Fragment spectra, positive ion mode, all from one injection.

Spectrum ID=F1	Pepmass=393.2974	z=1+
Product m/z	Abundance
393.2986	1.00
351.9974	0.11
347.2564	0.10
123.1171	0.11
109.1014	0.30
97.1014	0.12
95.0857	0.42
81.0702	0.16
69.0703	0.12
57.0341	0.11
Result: Neutral losses: C2H6O to 347.2564. By mass alone: 123.1171 C9H15+, 109.1014 C8H13+, 97.1014 C7H13+, 95.0857 C7H11+, 81.0702 C6H9+, 69.0703 C5H9+, 57.0341 C3H5O+. Eluted at 10.8 min.

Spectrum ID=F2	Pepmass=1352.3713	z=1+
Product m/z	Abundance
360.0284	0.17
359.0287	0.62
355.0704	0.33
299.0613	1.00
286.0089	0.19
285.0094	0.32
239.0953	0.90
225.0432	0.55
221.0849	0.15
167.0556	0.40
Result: Reads as siloxane background ion. Estimated probability 0.95. Eluted at 12.4 min.

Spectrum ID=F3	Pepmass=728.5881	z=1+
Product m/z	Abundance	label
680.1745	0.08
495.4483	0.07
177.1123	0.11
133.0861	0.66
117.0911	0.10	C6H13O2+
89.0598	1.00
85.1014	0.07	C6H13+
83.0858	0.09	C6H11+
71.0859	0.12	C5H11+
57.0704	0.21	C4H9+
Result: Ion C38H82NO11+, likely [M+NH4]+ of C38H78O11; structure open. Class: Organooxygen compounds. Estimated probability 0.75. Eluted at 10.9 min.
Chance of each structure for C38H78O11 [M+NH4]+: CCCCCCCCCCCCCCCCCCOCCOCCOCCOCCOCCOCCOCCOCCOCCOCCO: 0.38; CCCCCCCCCCOCCOCCOCCOCCOCCOCCOCCOCCOCCOCCOCCCCCCCC: 0.12; not listed: 0.50

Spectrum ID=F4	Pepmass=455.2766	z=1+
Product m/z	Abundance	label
455.2777	1.00	C26H40NaO5+ (precursor)
329.1362	0.06	C17H22NaO5+
315.1566	0.51
189.0162	0.08	C8H6NaO4+
181.1202	0.04	C9H18NaO2+
172.1158	0.04
171.0056	0.08
142.9389	0.06
141.1277	0.12	C9H17O+
57.0705	0.06	C4H9+
Result: Ion C26H40NaO5+, likely [M+Na]+ of C26H40O5; structure open. Estimated probability 0.82. Eluted at 10.5 min.

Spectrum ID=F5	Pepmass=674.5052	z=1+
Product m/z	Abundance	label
447.3478	0.03
208.1026	0.09
207.0992	0.10
178.0919	0.04
177.0886	0.09
175.1331	0.08	C9H19O3+
117.0911	0.27	C6H13O2+
115.0755	0.11	C6H11O2+
59.0497	1.00	C3H7O+
57.0340	0.10	C3H5O+
Result: Likely PPG (11), CC(O)COC(C)COC(C)COC(C)COC(C)COC(C)COC(C)COC(C)COC(C)COC(C)COC(C)CO (C33H68O12, [M+NH4]+). Class: Organooxygen compounds. Estimated probability 0.90. Eluted at 10.9 min.
Chance of each structure for C33H68O12 [M+NH4]+: PPG (11), CC(O)COC(C)COC(C)COC(C)COC(C)COC(C)COC(C)COC(C)COC(C)COC(C)COC(C)CO: 0.90; not listed: 0.10

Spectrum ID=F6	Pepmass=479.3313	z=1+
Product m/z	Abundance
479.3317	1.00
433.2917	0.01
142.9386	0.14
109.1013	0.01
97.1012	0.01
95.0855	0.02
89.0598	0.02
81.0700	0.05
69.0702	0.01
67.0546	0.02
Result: By mass alone: 109.1013 C8H13+, 97.1012 C7H13+, 95.0855 C7H11+, 89.0598 C4H9O2+, 81.0700 C6H9+, 69.0702 C5H9+, 67.0546 C5H7+. Eluted at 10.2 min.

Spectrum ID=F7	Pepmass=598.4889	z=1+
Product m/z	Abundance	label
142.9386	0.06
133.0859	0.37
101.0598	0.14	C5H9O2+
97.1013	0.06	C7H13+
89.0598	1.00
85.1014	0.20	C6H13+
73.0651	0.06	C4H9O+
73.0287	0.07	C3H5O2+
71.0859	0.30	C5H11+
57.0704	0.19	C4H9+
Result: [M+NH4]+ of C31H64O9; a weak lead is CCCCCCCCCCCCCCCOCCOCCOCCOCCOCCOCCOCCOCCO or something close to it. Class: Organooxygen compounds. Estimated probability 0.60. Eluted at 10.5 min.
Chance of each structure for C31H64O9 [M+NH4]+: CCCCCCCCCCCCCCCOCCOCCOCCOCCOCCOCCOCCOCCO: 0.60; not listed: 0.40

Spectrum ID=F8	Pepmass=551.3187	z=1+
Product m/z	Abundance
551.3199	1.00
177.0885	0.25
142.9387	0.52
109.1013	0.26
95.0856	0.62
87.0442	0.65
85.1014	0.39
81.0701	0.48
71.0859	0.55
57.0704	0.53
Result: Formula candidates: C28H48NaO9+ (score 0.12, explains 90%). By mass alone: 109.1013 C8H13+, 95.0856 C7H11+, 87.0442 C4H7O2+, 85.1014 C6H13+, 81.0701 C6H9+, 71.0859 C5H11+, 57.0704 C4H9+. Eluted at 10.4 min.

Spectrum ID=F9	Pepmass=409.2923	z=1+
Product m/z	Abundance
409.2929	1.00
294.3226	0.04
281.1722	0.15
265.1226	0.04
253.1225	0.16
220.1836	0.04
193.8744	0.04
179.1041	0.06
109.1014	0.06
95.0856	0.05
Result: Composition C22H42NaO5+; not identified further. A better scan would help confirm this. Eluted at 10.3 min.

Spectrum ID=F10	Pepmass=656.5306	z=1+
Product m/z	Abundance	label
177.1125	0.07
133.0862	0.49
89.0599	1.00
87.0443	0.06	C4H7O2+
85.1014	0.08	C6H13+
83.0858	0.05	C6H11+
73.0652	0.09	C4H9O+
73.0288	0.15	C3H5O2+
71.0860	0.29	C5H11+
57.0705	0.25	C4H9+
Result: [M+NH4]+ of C34H70O10; a weak lead is CCCCCCCCCCCCCCCCOCCOCCOCCOCCOCCOCCOCCOCCOCCO or something close to it. Estimated probability 0.69. Eluted at 10.6 min.
Chance of each structure for C34H70O10 [M+NH4]+: CCCCCCCCCCCCCCCCOCCOCCOCCOCCOCCOCCOCCOCCOCCO: 0.69; not listed: 0.31

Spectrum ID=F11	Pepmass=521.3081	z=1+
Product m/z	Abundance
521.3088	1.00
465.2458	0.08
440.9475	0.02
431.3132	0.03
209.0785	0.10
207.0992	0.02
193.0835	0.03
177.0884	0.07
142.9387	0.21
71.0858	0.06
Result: Neutral losses: C4H8 to 465.2458. By mass alone: 71.0858 C5H11+. Eluted at 10.5 min.

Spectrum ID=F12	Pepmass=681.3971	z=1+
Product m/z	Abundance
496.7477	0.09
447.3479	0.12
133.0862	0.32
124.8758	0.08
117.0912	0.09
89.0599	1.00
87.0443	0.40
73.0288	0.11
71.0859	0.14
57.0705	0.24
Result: Formula candidates: C40H57O9+ (score 0.18, explains 66%). By mass alone: 133.0862 C6H13O3+, 89.0599 C4H9O2+, 87.0443 C4H7O2+, 73.0288 C3H5O2+, 71.0859 C5H11+, 57.0705 C4H9+. Eluted at 10.8 min.

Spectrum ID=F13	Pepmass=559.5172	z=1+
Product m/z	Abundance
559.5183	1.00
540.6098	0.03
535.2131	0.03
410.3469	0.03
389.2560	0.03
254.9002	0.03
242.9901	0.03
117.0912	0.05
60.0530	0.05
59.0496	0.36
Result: Formula candidates: C36H67N2O2+ (score 0.09, explains 34%). By mass alone: 59.0496 C3H7O+. Eluted at 12.1 min.

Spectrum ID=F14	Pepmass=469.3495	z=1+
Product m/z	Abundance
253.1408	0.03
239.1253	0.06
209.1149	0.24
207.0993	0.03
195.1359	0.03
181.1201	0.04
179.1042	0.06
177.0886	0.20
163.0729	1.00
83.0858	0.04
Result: Formula candidates: C25H50NaO6+ (score 0.11, explains 95%). Eluted at 10.4 min.

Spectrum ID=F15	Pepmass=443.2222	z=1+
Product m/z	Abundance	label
443.2230	1.00	C16H32N6NaO7+ (precursor)
413.2121	0.27	C15H30N6NaO6+
383.2019	0.12	C14H28N6NaO5+
381.1862	0.52
351.1761	0.05
283.1512	0.04
207.0990	0.20
177.0885	0.23
91.9270	0.05
89.0599	0.03	C4H9O2+
Result: [M+Na]+ of C16H32N6O7; a weak lead is COCOCN(COC)c1nc(N(COC)COC)nc(N(COC)COC)n1 or something close to it. Estimated probability 0.51. Eluted at 11.0 min.
Chance of each structure for C16H32N6O7 [M+Na]+: COCOCN(COC)c1nc(N(COC)COC)nc(N(COC)COC)n1: 0.27; COCN(COC)c1nc(N(COC)COC)nc(N(COC)COCCO)n1 (in silico): 0.12; not listed: 0.61

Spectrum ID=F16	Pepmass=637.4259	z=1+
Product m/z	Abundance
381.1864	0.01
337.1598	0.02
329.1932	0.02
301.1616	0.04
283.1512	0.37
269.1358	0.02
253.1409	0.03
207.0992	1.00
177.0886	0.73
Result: Formula candidates: C34H62NaO9+ (score 0.23, explains 100%). Eluted at 11.0 min.

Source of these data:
Source: Methanobacterium
Mass spectrometer: Q-Exactive
Genotype: wild type
Treatment: 15N labelling
Method: Q-Exactive, MS2 high resolution
Dataset: Methanobacter - Natural Product screen
